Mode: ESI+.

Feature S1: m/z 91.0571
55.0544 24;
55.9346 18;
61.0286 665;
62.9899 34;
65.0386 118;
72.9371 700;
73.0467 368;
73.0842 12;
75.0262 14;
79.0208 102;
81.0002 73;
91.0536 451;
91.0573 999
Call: Neutral losses: H2O to 73.0467. RT 2.4 min.

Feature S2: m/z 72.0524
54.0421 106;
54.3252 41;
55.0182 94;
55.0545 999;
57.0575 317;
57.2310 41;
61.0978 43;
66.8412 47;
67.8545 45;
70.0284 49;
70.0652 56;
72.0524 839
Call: Composition C4H7O+; not identified further. What was isolated is the M+1 isotope of that ion. RT 2.2 min.

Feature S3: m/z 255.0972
55.0180 24;
55.0545 45 [C4H7+];
57.0337 44 [C3H5O+];
69.0335 397 [C4H5O+];
71.0492 62 [C4H7O+];
73.0283 55 [C3H5O2+];
81.0334 274 [C5H5O+];
83.0490 999 [C5H7O+];
85.0284 96 [C4H5O2+];
87.0439 34;
92.0789 21;
95.0490 80 [C6H7O+];
97.0282 107 [C5H5O2+];
99.0440 184 [C5H7O2+];
101.0596 36;
109.0284 151 [C6H5O2+];
109.0649 27;
111.0439 984 [C6H7O2+];
115.0386 22;
121.0647 24;
123.0441 40;
123.0550 206 [C6H7N2O+];
125.0595 33;
127.0388 496 [C6H7O3+];
129.0542 33;
137.0595 79 [C8H9O2+];
145.0488 22;
149.0596 41 [C9H9O2+];
167.0704 23;
169.0491 75 [C8H9O4+ (C3H6N2O lost)];
173.0443 116 [C7H9O5+ (C4H6N2 lost)];
191.0698 35;
195.0651 27;
209.0807 41;
227.0909 22;
237.0764 27
Call: Tentatively Nicotinamide riboside, NC(=O)c1ccc[n+](C2OC(CO)C(O)C2O)c1 or a related isomer (C11H15N2O5, [M]+). Confidence 0.63. RT 2.2 min.
Possible structures for C11H15N2O5 [M]+ (probability): Nicotinamide riboside, NC(=O)c1ccc[n+](C2OC(CO)C(O)C2O)c1 0.26 | something else 0.74

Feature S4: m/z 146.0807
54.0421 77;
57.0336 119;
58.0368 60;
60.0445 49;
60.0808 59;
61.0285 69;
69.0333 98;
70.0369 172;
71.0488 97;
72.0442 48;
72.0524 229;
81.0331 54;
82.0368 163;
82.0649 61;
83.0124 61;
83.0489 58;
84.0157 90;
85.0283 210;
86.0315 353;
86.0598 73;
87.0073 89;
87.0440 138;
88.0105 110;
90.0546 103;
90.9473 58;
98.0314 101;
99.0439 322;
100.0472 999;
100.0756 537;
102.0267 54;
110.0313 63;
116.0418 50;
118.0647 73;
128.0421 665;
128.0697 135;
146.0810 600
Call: Ion C6H12NO3+, likely [M+H]+ of C6H11NO3; structure open. RT 2.3 min.

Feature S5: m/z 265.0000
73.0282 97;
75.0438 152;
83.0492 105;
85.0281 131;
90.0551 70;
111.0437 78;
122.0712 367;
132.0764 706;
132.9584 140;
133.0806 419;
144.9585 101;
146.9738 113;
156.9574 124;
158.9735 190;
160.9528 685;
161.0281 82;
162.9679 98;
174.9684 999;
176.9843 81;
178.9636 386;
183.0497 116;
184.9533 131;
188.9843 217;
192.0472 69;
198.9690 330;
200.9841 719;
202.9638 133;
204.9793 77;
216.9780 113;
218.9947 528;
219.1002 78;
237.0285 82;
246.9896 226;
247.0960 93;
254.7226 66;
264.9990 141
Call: Reads as inorganic or metal-containing ion. Confidence 0.80. RT 2.2 min.

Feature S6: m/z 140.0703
54.9470 43;
67.0543 33 [C5H7+ (C2H3NO2 lost)];
68.0496 54 [C4H6N+ (C3H4O2 lost)];
70.0652 47 [C4H8N+ (C3H2O2 lost)];
70.9419 80;
80.0493 31;
81.0336 39 [C5H5O+ (C2H5NO lost)];
84.0444 35 [C4H6NO+ (C3H4O lost)];
88.9523 65;
89.0081 26;
92.0790 54;
94.0650 424 [C6H8N+ (CH2O2 lost)];
95.0728 44;
96.0442 45 [C5H6NO+ (C2H4O lost)];
96.0806 42 [C6H10N+ (CO2 lost)];
98.0600 65 [C5H8NO+ (C2H2O lost)];
108.1452 29;
111.9681 114;
112.0394 25;
112.0471 58;
112.0756 143 [C6H10NO+ (CO lost)];
116.9716 102;
122.0318 58;
122.0599 634 [C7H8NO+ (H2O lost)];
129.9787 77;
138.0547 773;
140.0703 999 [precursor]
Call: Composition C7H10NO2+; not identified further. Confidence 0.93. RT 2.4 min.

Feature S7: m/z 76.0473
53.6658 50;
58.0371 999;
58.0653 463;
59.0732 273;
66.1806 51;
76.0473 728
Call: Composition C3H7O2+; not identified further. What was isolated is the M+1 isotope of that ion. RT 2.2 min.

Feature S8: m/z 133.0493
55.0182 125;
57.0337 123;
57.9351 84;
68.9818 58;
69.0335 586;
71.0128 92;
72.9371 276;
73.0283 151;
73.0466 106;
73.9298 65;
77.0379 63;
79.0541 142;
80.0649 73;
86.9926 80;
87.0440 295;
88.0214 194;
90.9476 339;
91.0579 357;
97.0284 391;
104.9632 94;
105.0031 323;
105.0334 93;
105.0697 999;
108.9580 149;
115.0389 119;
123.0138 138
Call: Ion C5H9O4+, likely [M+H]+ of C5H8O4; structure open. RT 2.4 min.

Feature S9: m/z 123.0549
51.0233 10;
53.0389 47 [C4H5+ (C2H2N2O lost)];
55.0181 147 [C3H3O+ (C3H4N2 lost)];
55.0545 18;
61.0108 6;
65.0387 55 [C5H5+ (CH2N2O lost)];
67.0543 482 [C5H7+ (CN2O lost)];
73.0283 7;
77.0385 15;
78.0337 17;
79.0542 49;
80.0494 89 [C5H6N+ (HNCO lost)];
81.0334 66 [C5H5O+ (CH2N2 lost)];
81.0697 22;
93.0698 13;
95.0129 12;
95.0490 558;
95.0854 46;
96.0442 34 [C5H6NO+ (HCN lost)];
105.0011 16;
105.0337 35;
105.0447 21;
106.0287 118 [C6H4NO+ (NH3 lost)];
108.0573 7;
123.0549 999 [precursor]
Call: Composition C6H7N2O+; not identified further. Likely class: Pyridines and derivatives. Confidence 1.00. RT 2.2 min.

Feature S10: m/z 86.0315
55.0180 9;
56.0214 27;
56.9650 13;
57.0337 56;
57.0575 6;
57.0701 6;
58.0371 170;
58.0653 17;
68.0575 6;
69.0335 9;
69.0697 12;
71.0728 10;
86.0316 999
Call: Composition C4H5O2+; not identified further. What was isolated is the M+1 isotope of that ion. RT 2.3 min.

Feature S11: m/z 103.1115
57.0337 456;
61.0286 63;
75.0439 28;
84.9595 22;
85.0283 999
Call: Ion C6H15O+, likely [M+H]+ of C6H14O; structure open. Some main peaks are unassigned, so the spectrum may be mixed. RT 2.3 min.

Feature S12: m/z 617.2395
75.0441 78 [C3H7O2+];
81.0332 25;
85.0280 20;
97.0286 18;
111.0435 18;
127.0392 20;
130.0499 44 [C5H8NO3+];
145.0491 24;
147.0761 45 [C5H11N2O3+];
157.0608 26;
163.0595 51 [C6H11O5+];
168.0648 18;
186.0753 19;
204.0870 30;
208.0602 251 [C10H10NO4+];
210.0229 22;
225.0866 999 [C10H13N2O4+];
225.1093 24;
226.0706 37;
237.0859 46 [C11H13N2O4+];
238.0703 51 [C11H12NO5+];
255.0975 161 [C11H15N2O5+];
273.1071 138 [C11H17N2O6+];
274.0914 56 [C11H16NO7+];
276.9994 21;
279.0379 60;
281.0712 17;
291.1175 142;
304.9942 64;
309.1059 21;
321.0501 25;
366.1396 19;
435.1613 167 [C17H27N2O11+];
453.1698 255 [C17H29N2O12+];
599.2295 109 [C23H39N2O16+ (H2O lost)];
617.2367 20 [precursor]
Call: Ion C23H41N2O17+, likely [M+H]+ of C23H40N2O17; structure open. Confidence 0.75. RT 2.3 min.

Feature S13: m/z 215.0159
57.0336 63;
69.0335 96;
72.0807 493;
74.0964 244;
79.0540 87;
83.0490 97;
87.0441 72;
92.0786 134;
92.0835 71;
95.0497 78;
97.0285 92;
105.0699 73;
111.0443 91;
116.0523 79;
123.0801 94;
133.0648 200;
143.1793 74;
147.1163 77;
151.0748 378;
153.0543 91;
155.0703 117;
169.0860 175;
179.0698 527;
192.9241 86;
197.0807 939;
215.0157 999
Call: Best ion formula, uncertain: C6H8NaO7+. Another ion of the same compound would help confirm this. Some main peaks are unassigned, so the spectrum may be mixed. RT 2.3 min.

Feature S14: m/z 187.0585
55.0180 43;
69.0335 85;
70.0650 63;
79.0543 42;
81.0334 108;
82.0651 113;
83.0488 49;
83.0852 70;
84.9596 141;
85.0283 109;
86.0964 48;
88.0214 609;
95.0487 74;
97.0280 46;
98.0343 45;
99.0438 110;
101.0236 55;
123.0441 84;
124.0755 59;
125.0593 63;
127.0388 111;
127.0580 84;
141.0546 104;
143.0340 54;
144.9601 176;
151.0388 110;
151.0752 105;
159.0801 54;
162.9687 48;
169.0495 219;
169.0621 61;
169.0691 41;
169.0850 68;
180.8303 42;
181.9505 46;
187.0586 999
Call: Neutral losses: C2H4O2 to 127.0388. Small ions: 169.0495 C8H9O4+, 143.0340 C6H7O4+, 141.0546 C7H9O3+, 127.0388 C6H7O3+, 125.0593 C7H9O2+, 124.0755 C7H10NO+, 123.0441 C7H7O2+, 101.0236 C4H5O3+, 99.0438 C5H7O2+, 98.0343 C3H4N3O+, 97.0280 C5H5O2+, 95.0487 C6H7O+, 85.0283 C4H5O2+, 83.0852 C6H11+, 83.0488 C5H7O+, 82.0651 C5H8N+, 81.0334 C5H5O+, 79.0543 C6H7+, 69.0335 C4H5O+, 55.0180 C3H3O+. RT 2.4 min.

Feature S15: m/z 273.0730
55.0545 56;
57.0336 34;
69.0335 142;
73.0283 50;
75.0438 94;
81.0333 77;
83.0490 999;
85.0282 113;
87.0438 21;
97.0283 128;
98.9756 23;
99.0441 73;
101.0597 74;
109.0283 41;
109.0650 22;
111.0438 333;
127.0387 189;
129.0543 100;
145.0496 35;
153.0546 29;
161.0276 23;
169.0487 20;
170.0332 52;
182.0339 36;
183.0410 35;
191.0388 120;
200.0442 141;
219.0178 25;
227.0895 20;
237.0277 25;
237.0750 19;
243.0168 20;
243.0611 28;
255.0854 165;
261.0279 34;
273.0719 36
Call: Candidate ion formulas, none certain: C8H18O8P+ 0.76; C13H14NaO5+ 0.11. The first would be C8H17O8P as [M+H]+. If C8H18O8P+: assigned ions: 129.0543 C6H9O3+, 127.0387 C6H7O3+, 111.0438 C6H7O2+, 109.0283 C6H5O2+, 101.0597 C5H9O2+, 99.0441 C5H7O2+, 97.0283 C5H5O2+, 85.0282 C4H5O2+, 83.0490 C5H7O+, 81.0333 C5H5O+, 75.0438 C3H7O2+, 73.0283 C3H5O2+, 69.0335 C4H5O+, 55.0545 C4H7+. RT 2.3 min.

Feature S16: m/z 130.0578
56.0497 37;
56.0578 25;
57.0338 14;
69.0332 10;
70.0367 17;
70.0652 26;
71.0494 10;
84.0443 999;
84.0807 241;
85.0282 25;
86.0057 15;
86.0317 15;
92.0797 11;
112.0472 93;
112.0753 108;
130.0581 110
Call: Small ions: 84.0807 C5H10N+. RT 2.2 min.

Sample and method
Organism or sample type: Homo sapiens
Method: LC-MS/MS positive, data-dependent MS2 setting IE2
Material: breast milk
Project: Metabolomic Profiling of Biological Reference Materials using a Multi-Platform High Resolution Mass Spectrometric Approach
